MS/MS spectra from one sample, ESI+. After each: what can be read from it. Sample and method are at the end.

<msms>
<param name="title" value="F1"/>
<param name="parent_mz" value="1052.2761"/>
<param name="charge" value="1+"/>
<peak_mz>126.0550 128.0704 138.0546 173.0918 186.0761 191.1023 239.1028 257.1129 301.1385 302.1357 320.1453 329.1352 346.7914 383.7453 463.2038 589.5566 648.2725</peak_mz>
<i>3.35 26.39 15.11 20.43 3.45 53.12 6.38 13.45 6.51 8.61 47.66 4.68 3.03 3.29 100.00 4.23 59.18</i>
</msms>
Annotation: Tentatively CC(=O)NC1C(OP(=O)(O)OP(=O)(O)OCC2OC(n3ccc(O)nc3=O)C(O)C2O)OC(CO)C(O)C1OC(C)C(=O)NC(C)C(=O)NC(CCC(=O)NC(CCCC(N)C(=O)O)C(=O)O)C(=O)O or a related isomer (C35H55N7O26P2, [M+H]+). Class: Organooxygen compounds. (p = 0.52). RT = 0.9 min.
Peaks:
- 128.0704: C6H10NO2+
- 191.1023: C7H15N2O4+
Ranked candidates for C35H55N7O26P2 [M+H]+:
- CC(=O)NC1C(OP(=O)(O)OP(=O)(O)OCC2OC(n3ccc(O)nc3=O)C(O)C2O)OC(CO)C(O)C1OC(C)C(=O)NC(C)C(=O)NC(CCC(=O)NC(CCCC(N)C(=O)O)C(=O)O)C(=O)O 0.40
- something else 0.60

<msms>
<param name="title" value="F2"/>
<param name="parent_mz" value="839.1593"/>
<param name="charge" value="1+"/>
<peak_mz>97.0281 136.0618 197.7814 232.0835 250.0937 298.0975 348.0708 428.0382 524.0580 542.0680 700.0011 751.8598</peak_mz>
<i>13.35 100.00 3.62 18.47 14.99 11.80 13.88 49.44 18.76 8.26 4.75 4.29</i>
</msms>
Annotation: Fragments with one fitting formula: 136.0618 C5H6N5+, 97.0281 C5H5O2+. Commonly read as 136.0618 (protonated adenine), though other structures fit. RT = 0.9 min

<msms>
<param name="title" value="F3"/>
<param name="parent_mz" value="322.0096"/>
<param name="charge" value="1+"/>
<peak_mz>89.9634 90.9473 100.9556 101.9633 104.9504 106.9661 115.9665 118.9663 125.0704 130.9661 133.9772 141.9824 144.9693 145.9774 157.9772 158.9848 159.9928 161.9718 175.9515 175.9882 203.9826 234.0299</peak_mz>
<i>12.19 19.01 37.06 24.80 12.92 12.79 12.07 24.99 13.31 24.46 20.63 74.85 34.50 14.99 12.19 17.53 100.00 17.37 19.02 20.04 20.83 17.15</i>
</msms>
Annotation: Reads as inorganic or metal-containing ion. (p = 0.80). RT = 1.0 min

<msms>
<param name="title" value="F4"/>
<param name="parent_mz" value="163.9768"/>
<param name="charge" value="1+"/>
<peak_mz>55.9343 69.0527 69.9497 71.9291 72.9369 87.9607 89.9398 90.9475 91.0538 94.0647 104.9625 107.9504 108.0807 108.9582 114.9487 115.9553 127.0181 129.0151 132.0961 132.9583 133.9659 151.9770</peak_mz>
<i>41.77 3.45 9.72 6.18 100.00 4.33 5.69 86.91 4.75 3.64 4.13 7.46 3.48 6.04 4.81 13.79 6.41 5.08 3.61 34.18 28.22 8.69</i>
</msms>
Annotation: Reads as inorganic or metal-containing ion. (p = 0.80). RT = 1.0 min

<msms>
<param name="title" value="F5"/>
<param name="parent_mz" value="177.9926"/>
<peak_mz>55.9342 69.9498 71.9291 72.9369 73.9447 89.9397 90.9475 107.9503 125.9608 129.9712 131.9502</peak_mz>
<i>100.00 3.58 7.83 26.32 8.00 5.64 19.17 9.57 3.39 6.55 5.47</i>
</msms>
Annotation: Reads as inorganic or metal-containing ion. (p = 0.80). RT = 1.0 min

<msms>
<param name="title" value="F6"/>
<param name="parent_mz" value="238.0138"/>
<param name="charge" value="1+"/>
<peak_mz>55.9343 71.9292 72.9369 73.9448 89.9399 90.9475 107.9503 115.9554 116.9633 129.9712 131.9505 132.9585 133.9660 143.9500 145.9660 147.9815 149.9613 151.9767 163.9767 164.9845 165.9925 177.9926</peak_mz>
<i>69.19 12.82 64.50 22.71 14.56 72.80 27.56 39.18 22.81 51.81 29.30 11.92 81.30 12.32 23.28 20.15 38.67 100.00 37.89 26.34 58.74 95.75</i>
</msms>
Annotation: Reads as inorganic or metal-containing ion. (p = 0.80). RT = 1.0 min

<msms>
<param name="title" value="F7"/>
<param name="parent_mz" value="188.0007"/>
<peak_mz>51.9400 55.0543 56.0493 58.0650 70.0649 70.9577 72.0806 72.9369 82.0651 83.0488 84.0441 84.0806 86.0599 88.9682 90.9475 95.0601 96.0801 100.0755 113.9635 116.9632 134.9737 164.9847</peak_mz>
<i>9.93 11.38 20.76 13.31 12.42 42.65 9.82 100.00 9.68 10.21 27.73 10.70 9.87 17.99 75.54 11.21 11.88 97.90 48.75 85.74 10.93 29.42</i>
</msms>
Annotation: Likely iron adduct ion: FeC5H10NO3+. (p = 0.87). RT = 1.1 min

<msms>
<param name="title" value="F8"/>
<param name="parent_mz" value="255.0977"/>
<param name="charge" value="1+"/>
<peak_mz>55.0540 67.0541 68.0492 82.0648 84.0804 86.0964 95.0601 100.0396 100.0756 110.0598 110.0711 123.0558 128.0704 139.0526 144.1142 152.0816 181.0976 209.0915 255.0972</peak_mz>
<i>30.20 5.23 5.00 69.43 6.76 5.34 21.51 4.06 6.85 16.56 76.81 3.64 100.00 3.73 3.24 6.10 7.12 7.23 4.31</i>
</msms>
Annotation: Best ion formula, uncertain: C11H15N2O5+. A better scan would help confirm this. (p = 0.86). RT = 1.1 min.
Peaks:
- 55.0540: C4H7+
- 67.0541: C5H7+
- 68.0492: C4H6N+
- 82.0648: C5H8N+
- 84.0804: C5H10N+
- 86.0964: C5H12N+
- 95.0601: C5H7N2+
- 100.0396: C4H6NO2+
- 100.0756: C5H10NO+
- 110.0598: C6H8NO+
- 128.0704: C6H10NO2+
- 181.0976: C9H13N2O2+ (C2H2O3 lost)
- 209.0915: C10H13N2O3+ (CH2O2 lost)
- 255.0972: C11H15N2O5+ (precursor)

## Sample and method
Sample origin: Amycolatopsis japonicum
Mass spectrometer: Orbitrap ID-X
Preparation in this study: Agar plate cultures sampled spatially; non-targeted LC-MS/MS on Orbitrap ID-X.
This injection: setting: agar plate
Data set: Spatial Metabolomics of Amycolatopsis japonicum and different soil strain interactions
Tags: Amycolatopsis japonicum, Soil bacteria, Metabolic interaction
